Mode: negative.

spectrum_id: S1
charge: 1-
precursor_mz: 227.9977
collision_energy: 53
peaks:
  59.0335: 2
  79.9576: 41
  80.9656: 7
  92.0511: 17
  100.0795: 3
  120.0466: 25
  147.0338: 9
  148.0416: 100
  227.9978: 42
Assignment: C8H6NO5S-; most likely C8H7NO5S as [M-H]-. No structure assigned. (p = 0.89). Eluted at 5.6 min.
Peaks: 80.9656 HO3S- | 92.0511 C6H6N- | 120.0466 C7H6NO- | 148.0416 C8H6NO2- loss of SO3 | 227.9978 C8H6NO5S- precursor

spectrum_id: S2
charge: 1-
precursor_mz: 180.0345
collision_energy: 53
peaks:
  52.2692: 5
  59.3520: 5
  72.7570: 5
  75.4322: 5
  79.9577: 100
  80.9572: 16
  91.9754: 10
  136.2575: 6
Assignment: Reads as inorganic or metal-containing ion. A better scan would help confirm this. (p = 0.78). Eluted at 5.6 min.

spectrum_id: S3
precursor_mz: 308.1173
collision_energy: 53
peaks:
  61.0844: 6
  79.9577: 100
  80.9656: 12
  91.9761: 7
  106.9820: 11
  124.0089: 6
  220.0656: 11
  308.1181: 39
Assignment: Best ion formula, uncertain: C12H22NO6S-. (p = 0.60). Eluted at 5.6 min.
Peaks: 80.9656 HO3S- | 106.9820 C2H3O3S- | 220.0656 C8H14NO4S- loss of C4H8O2 | 308.1181 C12H22NO6S- precursor

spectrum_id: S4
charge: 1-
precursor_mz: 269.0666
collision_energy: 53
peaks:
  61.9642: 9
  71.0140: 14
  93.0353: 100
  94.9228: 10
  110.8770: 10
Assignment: C12H13O7-; most likely C12H14O7 as [M-H]-. No structure assigned. (p = 0.73). Eluted at 5.6 min.
Structure candidates for C12H14O7 [M-H]-, most likely first: O=C(O)c1ccc(OC2OC(CO)C(O)C2O)cc1 8% | 4-[(2R,3R,4S,5R)-3,4,5-trihydroxyoxan-2-yl]oxybenzoic acid, O=C(O)c1ccc(OC2OCC(O)C(O)C2O)cc1 (in silico) 3% | not listed 89%
Peaks: 71.0140 C3H3O2- | 93.0353 C6H5O-

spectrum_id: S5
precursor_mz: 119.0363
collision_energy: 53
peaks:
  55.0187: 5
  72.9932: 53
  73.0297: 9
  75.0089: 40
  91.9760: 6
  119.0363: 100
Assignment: Formula: undetermined. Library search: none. Eluted at 5.7 min.

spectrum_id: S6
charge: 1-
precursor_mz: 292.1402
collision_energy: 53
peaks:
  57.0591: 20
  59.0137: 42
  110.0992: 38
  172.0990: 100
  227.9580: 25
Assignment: Best ion formula, uncertain: C12H22NO7-. A better scan would help confirm this. (p = 0.82). Eluted at 5.7 min.
Peaks: 59.0137 C2H3O2- | 172.0990 C8H14NO3-

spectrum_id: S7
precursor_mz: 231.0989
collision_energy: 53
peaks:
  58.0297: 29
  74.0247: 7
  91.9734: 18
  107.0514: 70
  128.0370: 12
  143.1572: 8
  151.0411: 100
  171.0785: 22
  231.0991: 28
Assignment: Formula: undetermined. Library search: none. The spectrum may be mixed. Eluted at 5.7 min.

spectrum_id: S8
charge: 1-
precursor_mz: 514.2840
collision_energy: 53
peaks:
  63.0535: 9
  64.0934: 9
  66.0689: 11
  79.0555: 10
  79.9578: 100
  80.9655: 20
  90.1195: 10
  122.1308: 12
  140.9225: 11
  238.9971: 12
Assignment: Likely Taurocholic acid, CC(CCC(=O)NCCS(=O)(=O)O)C1CCC2C3C(O)CC4CC(O)CCC4(C)C3CC(O)C12C or a close isomer (C26H45NO7S, [M-H]-). (p = 0.72). Eluted at 5.7 min.
Structure candidates for C26H45NO7S [M-H]-, most likely first: Taurocholic acid, CC(CCC(=O)NCCS(=O)(=O)O)C1CCC2C3C(O)CC4CC(O)CCC4(C)C3CC(O)C12C 28% | CC(CCC(=O)NCCS(=O)(=O)O)C1CCC2C3(O)CCC4CC(O)CCC4(C)C3CC(O)C12C 7% | taurohyocholic acid, CC(CCC(=O)NCCS(=O)(=O)O)C1CCC2C3C(O)C(O)C4CC(O)CCC4(C)C3CCC12C 6% | CC(CCC(=O)C(CN)S(=O)(=O)O)C1CCC2C3C(O)CC4CC(O)CCC4(C)C3CC(O)C12C 3% | not listed 56%
Peaks: 79.0555 C6H7- | 80.9655 HO3S-

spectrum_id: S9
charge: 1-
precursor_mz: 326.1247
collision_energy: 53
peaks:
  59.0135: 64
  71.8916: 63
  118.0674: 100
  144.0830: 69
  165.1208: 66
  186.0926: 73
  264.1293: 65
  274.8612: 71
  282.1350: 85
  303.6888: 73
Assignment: Best ion formula, uncertain: C15H20NO7-. A better scan would help confirm this. (p = 0.69). Eluted at 5.7 min.
Peaks: 59.0135 C2H3O2- | 118.0674 C8H8N- | 144.0830 C10H10N- | 186.0926 C12H12NO- | 282.1350 C14H20NO5- loss of CO2

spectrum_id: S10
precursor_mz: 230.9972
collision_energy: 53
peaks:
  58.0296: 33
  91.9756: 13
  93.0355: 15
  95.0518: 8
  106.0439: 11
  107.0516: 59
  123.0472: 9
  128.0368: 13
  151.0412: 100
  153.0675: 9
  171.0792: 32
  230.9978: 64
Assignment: C8H7O6S-; most likely C8H8O6S as [M-H]-. No structure assigned. Eluted at 5.7 min.

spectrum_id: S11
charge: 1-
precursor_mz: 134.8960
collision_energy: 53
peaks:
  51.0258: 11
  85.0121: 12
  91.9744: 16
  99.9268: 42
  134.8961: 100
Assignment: Reads as inorganic or metal-containing ion. (p = 0.65). Eluted at 5.7 min.

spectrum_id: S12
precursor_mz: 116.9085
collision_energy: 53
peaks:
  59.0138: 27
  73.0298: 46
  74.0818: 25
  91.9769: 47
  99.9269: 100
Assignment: Reads as inorganic or metal-containing ion. A better scan would help confirm this. (p = 0.78) The spectrum may be mixed. Eluted at 5.7 min.

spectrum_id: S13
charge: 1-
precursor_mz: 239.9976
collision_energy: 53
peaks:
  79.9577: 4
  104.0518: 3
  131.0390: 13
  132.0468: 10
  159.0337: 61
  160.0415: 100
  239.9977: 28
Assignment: Best ion formula, uncertain: C9H6NO5S-. (p = 0.81). Eluted at 5.8 min.
Peaks: 131.0390 C8H5NO-• | 132.0468 C8H6NO- | 159.0337 C9H5NO2-• | 160.0415 C9H6NO2- loss of SO3 | 239.9977 C9H6NO5S- precursor

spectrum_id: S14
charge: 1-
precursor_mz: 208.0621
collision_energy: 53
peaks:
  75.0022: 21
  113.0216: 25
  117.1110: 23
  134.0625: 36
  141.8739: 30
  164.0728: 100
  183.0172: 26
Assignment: Neutral losses: CO2 to 164.0728, C2H2O3 to 134.0625. Formula: undetermined. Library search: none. Eluted at 5.8 min.

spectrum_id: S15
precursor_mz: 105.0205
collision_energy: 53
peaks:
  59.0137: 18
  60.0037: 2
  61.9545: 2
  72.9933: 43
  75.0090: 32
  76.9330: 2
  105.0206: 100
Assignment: Formula: undetermined. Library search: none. Eluted at 5.8 min.

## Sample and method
Organism: Rattus norvegicus
MS platform: Thermo Q Exactive Orbitrap
Health: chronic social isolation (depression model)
Treatment: fluoxetine
Time: 3 weeks treatment
Dose: 15 mg/kg/day
Material: serum
Sample metadata: group: Chronic social isolation
Title: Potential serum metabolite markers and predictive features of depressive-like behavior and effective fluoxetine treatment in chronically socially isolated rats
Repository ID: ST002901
